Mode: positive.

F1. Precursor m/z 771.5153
# ++++ (over 70%)
195.0036 [C3H9NaO6P+]
# ++ (10 to 30%)
577.5192 / 771.5151 [precursor]
# + (up to 10%)
196.0073 / 578.5217 / 599.5043 / 600.5026
What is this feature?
Likely formula C40H77O10P ([M+Na]+, ion C40H77NaO10P+). Confidence 0.89. Retention time: 449 s.

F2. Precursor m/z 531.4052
# ++++ (over 70%)
105.0007 [C3H5O2S+]
# +++ (30 to 70%)
529.3813
# ++ (10 to 30%)
529.3160
What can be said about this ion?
Likely CCCCCCCCCCCCOC(=O)CCSCCC(=O)OCCCCCCC(O)CCCCC or a close isomer (C30H58O5S, [M+H]+). A better scan would help confirm this. Confidence 0.80. Retention time: 454 s.
Possible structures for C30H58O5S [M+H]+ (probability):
Didodecyl 3,3'-sulphinylbispropionate, CCCCCCCCCCCCOC(=O)CC[S+]([O-])CCC(=O)OCCCCCCCCCCCC: 0.11
CCCCCCCCCCCCOC(=O)CCSCC(O)C(=O)OCCCCCCCCCCCC: 0.09
CCCCCCCCCCCCOC(=O)CCSCCC(=O)OCCCCCCCCCCCCO (in silico): 0.05
CCCCCCCCCCCCOC(=O)CCSCCC(OCCCCCCCCCCCC)=[O+][O-]: 0.03
CCCCCCCCCCCCOC(=O)CCSCCC(=O)OCCCCCCC(O)CCCCC: 0.03
something else: 0.69

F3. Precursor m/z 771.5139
# ++++ (over 70%)
195.0035 [C3H9NaO6P+]
# ++ (10 to 30%)
577.5176 / 771.5155 [precursor]
# + (up to 10%)
196.0093 / 578.5162 / 599.5013
Annotation?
Likely formula C40H77O10P ([M+Na]+, ion C40H77NaO10P+). Confidence 0.89. Retention time: 516 s.

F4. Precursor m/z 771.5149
# ++++ (over 70%)
195.0032 [C3H9NaO6P+]
# ++ (10 to 30%)
577.5182 / 771.5146 [precursor]
# + (up to 10%)
176.9924 / 196.0075 / 578.5234 / 599.4988
What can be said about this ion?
Likely formula C40H77O10P ([M+Na]+, ion C40H77NaO10P+). Confidence 0.89. Retention time: 412 s.

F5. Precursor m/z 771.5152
# ++++ (over 70%)
195.0035 [C3H9NaO6P+]
# ++ (10 to 30%)
577.5228 / 771.5147 [precursor]
# + (up to 10%)
176.9907 / 196.0073 / 578.5229 / 599.5008 / 617.5128
Annotation?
Likely formula C40H77O10P ([M+Na]+, ion C40H77NaO10P+). Confidence 0.89. Retention time: 483 s.

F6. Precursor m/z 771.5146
# ++++ (over 70%)
195.0033 [C3H9NaO6P+]
# ++ (10 to 30%)
577.5183 / 771.5134 [precursor]
# + (up to 10%)
578.5233 / 599.5029
What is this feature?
Likely formula C40H77O10P ([M+Na]+, ion C40H77NaO10P+). Confidence 0.89. Retention time: 442 s.

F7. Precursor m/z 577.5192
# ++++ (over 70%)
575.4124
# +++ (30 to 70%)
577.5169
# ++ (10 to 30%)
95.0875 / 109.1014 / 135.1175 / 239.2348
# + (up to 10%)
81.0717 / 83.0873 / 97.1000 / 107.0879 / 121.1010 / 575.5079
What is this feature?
By mass alone: 135.1175 C10H15+, 109.1014 C8H13+. Retention time: 439 s.

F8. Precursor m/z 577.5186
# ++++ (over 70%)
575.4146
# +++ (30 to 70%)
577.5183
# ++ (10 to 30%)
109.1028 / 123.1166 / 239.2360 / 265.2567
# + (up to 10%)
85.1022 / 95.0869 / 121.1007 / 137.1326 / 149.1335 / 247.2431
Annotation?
Tentative composition C37H69O4+. The call may need more than this one scan. Retention time: 436 s.

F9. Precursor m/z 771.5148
# ++++ (over 70%)
195.0036 [C3H9NaO6P+]
# ++ (10 to 30%)
577.5179 / 771.5151 [precursor]
# + (up to 10%)
196.0061 / 578.5218 / 599.5035
What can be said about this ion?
Likely formula C40H77O10P ([M+Na]+, ion C40H77NaO10P+). Class: Glycerophospholipids. Confidence 0.89. Retention time: 447 s.

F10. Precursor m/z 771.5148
# ++++ (over 70%)
195.0035 [C3H9NaO6P+]
# ++ (10 to 30%)
577.5192 / 771.5153 [precursor]
# + (up to 10%)
176.9922 / 196.0060 / 578.5220 / 599.5052
Which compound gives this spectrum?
Likely formula C40H77O10P ([M+Na]+, ion C40H77NaO10P+). Confidence 0.88. Retention time: 482 s.

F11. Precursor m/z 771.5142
# ++++ (over 70%)
195.0036 [C3H9NaO6P+]
# ++ (10 to 30%)
577.5208 / 771.5194 [precursor]
# + (up to 10%)
196.0084 / 578.5240 / 599.5010 / 603.5540
What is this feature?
Likely formula C40H77O10P ([M+Na]+, ion C40H77NaO10P+). Confidence 0.89. Retention time: 370 s.

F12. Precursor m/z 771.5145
# ++++ (over 70%)
195.0035 [C3H9NaO6P+]
# ++ (10 to 30%)
577.5199 / 771.5145 [precursor]
# + (up to 10%)
196.0078 / 578.5203 / 599.4989
Which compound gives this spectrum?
Likely formula C40H77O10P ([M+Na]+, ion C40H77NaO10P+). Confidence 0.89. Retention time: 407 s.

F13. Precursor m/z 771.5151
# ++++ (over 70%)
195.0036 [C3H9NaO6P+]
# ++ (10 to 30%)
577.5173 / 771.5154 [precursor]
# + (up to 10%)
196.0102 / 578.5226 / 599.5021
Best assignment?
Likely formula C40H77O10P ([M+Na]+, ion C40H77NaO10P+). Class: Glycerophospholipids. Confidence 0.89. Retention time: 486 s.

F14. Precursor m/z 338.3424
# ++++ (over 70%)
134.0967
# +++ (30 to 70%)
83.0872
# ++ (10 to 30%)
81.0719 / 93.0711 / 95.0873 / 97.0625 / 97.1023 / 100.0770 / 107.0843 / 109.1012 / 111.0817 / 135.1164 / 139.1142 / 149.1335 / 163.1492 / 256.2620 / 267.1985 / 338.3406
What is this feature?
Ion formula C22H44NO+; adduct and structure open. Retention time: 406 s.

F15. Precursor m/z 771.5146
# ++++ (over 70%)
195.0031 [C3H9NaO6P+]
# ++ (10 to 30%)
577.5186 / 771.5150 [precursor]
# + (up to 10%)
196.0080 / 578.5225 / 599.4999
Which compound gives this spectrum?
Likely formula C40H77O10P ([M+Na]+, ion C40H77NaO10P+). Confidence 0.89. Retention time: 405 s.

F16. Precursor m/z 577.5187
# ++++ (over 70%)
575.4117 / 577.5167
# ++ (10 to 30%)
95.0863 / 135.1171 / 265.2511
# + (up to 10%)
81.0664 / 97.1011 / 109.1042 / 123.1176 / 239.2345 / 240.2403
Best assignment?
By mass alone: 135.1171 C10H15+, 123.1176 C9H15+, 97.1011 C7H13+, 95.0863 C7H11+. Retention time: 442 s.

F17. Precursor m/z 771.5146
# ++++ (over 70%)
195.0032 [C3H9NaO6P+]
# ++ (10 to 30%)
577.5197 / 771.5132 [precursor]
# + (up to 10%)
196.0042 / 197.0058 / 578.5258 / 599.4996 / 600.5050 / 603.5327
What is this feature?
Likely formula C40H77O10P ([M+Na]+, ion C40H77NaO10P+). Confidence 0.89. Retention time: 371 s.

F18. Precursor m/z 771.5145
# ++++ (over 70%)
195.0040 [C3H9NaO6P+]
# ++ (10 to 30%)
577.5197 / 771.5148 [precursor]
# + (up to 10%)
176.9936 [C3H7NaO5P+] / 578.5209 / 599.5019
Which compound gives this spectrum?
Likely formula C40H77O10P ([M+Na]+, ion C40H77NaO10P+). Confidence 0.89. Retention time: 485 s.

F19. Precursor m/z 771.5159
# ++++ (over 70%)
195.0035 [C3H9NaO6P+]
# ++ (10 to 30%)
577.5219 / 771.5161 [precursor]
# + (up to 10%)
196.0053 / 265.2536 / 578.5244 / 599.4991 / 603.5303
Annotation?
Likely formula C40H77O10P ([M+Na]+, ion C40H77NaO10P+). Confidence 0.89. Retention time: 368 s.

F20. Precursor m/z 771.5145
# ++++ (over 70%)
195.0036 [C3H9NaO6P+]
# ++ (10 to 30%)
577.5199 / 771.5152 [precursor]
# + (up to 10%)
176.9949 / 578.5231 / 599.4996
Annotation?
Likely formula C40H77O10P ([M+Na]+, ion C40H77NaO10P+). Class: Glycerophospholipids. Confidence 0.89. Retention time: 408 s.

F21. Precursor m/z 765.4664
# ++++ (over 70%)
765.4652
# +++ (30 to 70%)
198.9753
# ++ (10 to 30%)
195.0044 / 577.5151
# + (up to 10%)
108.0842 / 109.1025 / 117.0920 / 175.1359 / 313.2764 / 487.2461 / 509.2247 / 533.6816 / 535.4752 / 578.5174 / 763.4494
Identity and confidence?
By mass alone: 117.0920 C6H13O2+, 109.1025 C8H13+. Retention time: 459 s.

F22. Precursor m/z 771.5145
# ++++ (over 70%)
195.0034 [C3H9NaO6P+]
# ++ (10 to 30%)
577.5197 / 771.5177 [precursor]
# + (up to 10%)
196.0068 / 578.5223 / 599.4995
What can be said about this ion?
Likely formula C40H77O10P ([M+Na]+, ion C40H77NaO10P+). Confidence 0.89. Retention time: 445 s.

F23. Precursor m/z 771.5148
# ++++ (over 70%)
195.0035 [C3H9NaO6P+]
# ++ (10 to 30%)
577.5168 / 771.5091
# + (up to 10%)
176.9936 / 196.0065 / 578.5212 / 599.4990 / 600.5039
Best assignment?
Likely formula C40H77O10P ([M+Na]+, ion C40H77NaO10P+). Class: Glycerophospholipids. Confidence 0.89. Retention time: 374 s.

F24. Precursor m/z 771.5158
# ++++ (over 70%)
195.0035 [C3H9NaO6P+]
# ++ (10 to 30%)
577.5189 / 771.5146 [precursor]
# + (up to 10%)
196.0054 / 578.5222 / 599.5057 / 600.5069
Annotation?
Likely formula C40H77O10P ([M+Na]+, ion C40H77NaO10P+). Class: Glycerophospholipids. Confidence 0.89. Retention time: 517 s.

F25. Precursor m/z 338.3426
# ++++ (over 70%)
83.0865 [C6H11+] / 95.0863 [C7H11+] / 97.1015 [C7H13+] / 114.0919 [C6H12NO+] / 135.1177 [C10H15+] / 338.3450 [precursor]
# +++ (30 to 70%)
81.0711 [C6H9+] / 93.0710 [C7H9+] / 97.0656 [C6H9O+] / 100.0772 [C5H10NO+] / 109.1019 [C8H13+] / 111.0808 [C7H11O+] / 111.1173 [C8H15+] / 121.1012 [C9H13+] / 128.1073 [C7H14NO+] / 139.1129 [C9H15O+ loss of C13H29N] / 149.1324 [C11H17+ loss of C11H27NO] / 303.3042 [C22H39+ loss of H2O + NH3]
Which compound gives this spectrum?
Likely formula C22H43NO ([M+H]+, ion C22H44NO+). Class: Fatty Acyls. Confidence 0.96. Retention time: 418 s.

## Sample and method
Sample origin: Escherichia coli
Mass spectrometer: impact HD
Genotype: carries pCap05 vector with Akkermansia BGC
Extract: methanol-water (4:1)
Strain: BL21
Dataset: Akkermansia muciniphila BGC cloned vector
